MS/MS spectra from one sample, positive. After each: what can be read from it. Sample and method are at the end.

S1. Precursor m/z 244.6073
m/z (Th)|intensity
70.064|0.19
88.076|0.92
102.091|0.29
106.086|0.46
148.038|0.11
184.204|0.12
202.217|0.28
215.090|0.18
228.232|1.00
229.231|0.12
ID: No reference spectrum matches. No formula scored well. Retention time: 275 s.

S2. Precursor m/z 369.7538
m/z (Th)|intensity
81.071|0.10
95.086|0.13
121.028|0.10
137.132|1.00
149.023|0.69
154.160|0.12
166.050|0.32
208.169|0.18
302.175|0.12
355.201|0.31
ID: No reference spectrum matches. No formula scored well. By mass alone: 137.132 C10H17+, 95.086 C7H11+. Retention time: 282 s.

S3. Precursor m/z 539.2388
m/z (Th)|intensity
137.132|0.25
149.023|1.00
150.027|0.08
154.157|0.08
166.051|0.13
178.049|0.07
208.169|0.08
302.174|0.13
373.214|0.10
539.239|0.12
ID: C29H35N2O8+; most likely C29H34N2O8 as [M+H]+. No structure assigned. Confidence 0.82. Retention time: 288 s.
Peak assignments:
- 137.132 C10H17+
- 149.023 C8H5O3+
- 178.049 C9H8NO3+
- 208.169 C13H22NO+
- 302.174 C18H24NO3+
- 539.239 precursor

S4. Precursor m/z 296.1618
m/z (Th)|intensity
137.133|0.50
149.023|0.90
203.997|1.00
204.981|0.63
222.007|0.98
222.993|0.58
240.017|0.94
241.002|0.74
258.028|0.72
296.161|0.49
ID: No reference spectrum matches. No formula scored well. By mass alone: 137.133 C10H17+. Retention time: 289 s.

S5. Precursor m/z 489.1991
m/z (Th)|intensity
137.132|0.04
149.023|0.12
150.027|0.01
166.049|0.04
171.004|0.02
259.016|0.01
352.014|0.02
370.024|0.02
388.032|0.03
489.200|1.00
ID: C26H30N2NaO6+; most likely C26H30N2O6 as [M+Na]+. No structure assigned. Another ion of the same compound would help confirm this. Confidence 0.87. Retention time: 290 s.
Peak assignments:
- 137.132 C10H17+
- 149.023 C8H5O3+
- 166.049 C8H8NO3+

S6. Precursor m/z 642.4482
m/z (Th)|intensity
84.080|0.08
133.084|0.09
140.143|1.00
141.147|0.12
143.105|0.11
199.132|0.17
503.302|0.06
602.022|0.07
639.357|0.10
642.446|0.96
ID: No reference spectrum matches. Tentative formulas, best first: C37H60N3O6+ 0.13. By mass alone: 140.143 C9H18N+, 84.080 C5H10N+. Retention time: 301 s.

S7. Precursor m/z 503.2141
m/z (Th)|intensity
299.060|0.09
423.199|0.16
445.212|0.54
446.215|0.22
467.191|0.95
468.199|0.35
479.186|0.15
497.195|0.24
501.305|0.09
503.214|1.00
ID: The ion is C27H32N2NaO6+. Another ion of the same compound would help confirm this. Retention time: 321 s.

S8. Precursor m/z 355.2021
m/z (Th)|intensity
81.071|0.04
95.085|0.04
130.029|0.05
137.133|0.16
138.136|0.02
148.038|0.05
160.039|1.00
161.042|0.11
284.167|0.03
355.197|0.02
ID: Ion formula probably C21H27N2O3+. This scan alone may not settle the call. Confidence 0.84. Retention time: 333 s.
Peak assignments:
- 81.071 C6H9+
- 95.085 C7H11+
- 137.133 C10H17+
- 160.039 C9H6NO2+
- 355.197 precursor

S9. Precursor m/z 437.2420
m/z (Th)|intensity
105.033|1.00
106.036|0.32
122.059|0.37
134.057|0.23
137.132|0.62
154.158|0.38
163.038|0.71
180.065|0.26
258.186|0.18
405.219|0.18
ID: Ion formula probably C26H33N2O4+. Confidence 0.51. Retention time: 349 s.
Peak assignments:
- 105.033 C7H5O+
- 137.132 C10H17+
- 154.158 C10H20N+
- 163.038 C9H7O3+
- 180.065 C9H10NO3+
- 258.186 C17H24NO+

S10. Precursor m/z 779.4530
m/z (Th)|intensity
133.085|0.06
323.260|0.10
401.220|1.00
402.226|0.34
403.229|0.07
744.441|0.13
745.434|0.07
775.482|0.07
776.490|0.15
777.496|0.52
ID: C48H60N4NaO4+; most likely C24H30N2O2 as [2M+Na]+. No structure assigned. Another ion of the same compound would help confirm this. Confidence 0.76. Retention time: 355 s.
Peak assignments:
- 323.260 C23H33N+•
- 401.220 C24H30N2NaO2+

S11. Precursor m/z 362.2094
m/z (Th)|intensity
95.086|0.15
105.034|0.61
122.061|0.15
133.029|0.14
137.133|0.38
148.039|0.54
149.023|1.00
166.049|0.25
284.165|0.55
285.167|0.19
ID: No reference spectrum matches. No formula scored well. By mass alone: 137.133 C10H17+, 95.086 C7H11+. Retention time: 360 s.

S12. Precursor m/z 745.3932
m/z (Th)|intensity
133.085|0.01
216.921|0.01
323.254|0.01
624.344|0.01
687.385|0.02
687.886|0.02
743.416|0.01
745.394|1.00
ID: Ion formula probably C43H54N4NaO6+. Another ion of the same compound would help confirm this. Retention time: 360 s.

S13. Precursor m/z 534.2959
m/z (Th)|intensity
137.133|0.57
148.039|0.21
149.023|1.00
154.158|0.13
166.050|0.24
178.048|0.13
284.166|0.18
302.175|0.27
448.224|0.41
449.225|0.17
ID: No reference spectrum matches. Tentative formulas, best first: C31H40N3O5+ 0.20. By mass alone: 137.133 C10H17+. Retention time: 373 s.

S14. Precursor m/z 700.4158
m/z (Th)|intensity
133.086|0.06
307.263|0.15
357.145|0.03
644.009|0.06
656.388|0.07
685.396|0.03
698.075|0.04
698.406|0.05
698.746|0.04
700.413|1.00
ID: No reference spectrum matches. No formula scored well. By mass alone: 133.086 C6H13O3+. Possible markers: 133.086 (polyethylene glycol unit). Retention time: 382 s.

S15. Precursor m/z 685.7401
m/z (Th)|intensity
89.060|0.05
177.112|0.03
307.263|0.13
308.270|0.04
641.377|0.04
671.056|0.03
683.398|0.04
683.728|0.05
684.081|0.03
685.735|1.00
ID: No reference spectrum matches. No formula scored well. By mass alone: 89.060 C4H9O2+. Possible markers: 89.060 (polyethylene glycol unit). Retention time: 383 s.

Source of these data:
Source given for the study: Marine Sediment
Instrument: impact
Study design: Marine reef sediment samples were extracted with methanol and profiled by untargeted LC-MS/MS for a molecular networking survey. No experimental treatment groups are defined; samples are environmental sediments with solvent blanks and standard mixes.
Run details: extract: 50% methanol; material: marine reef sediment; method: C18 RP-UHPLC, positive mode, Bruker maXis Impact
Study: SEED Sediment Samples Dec 2018
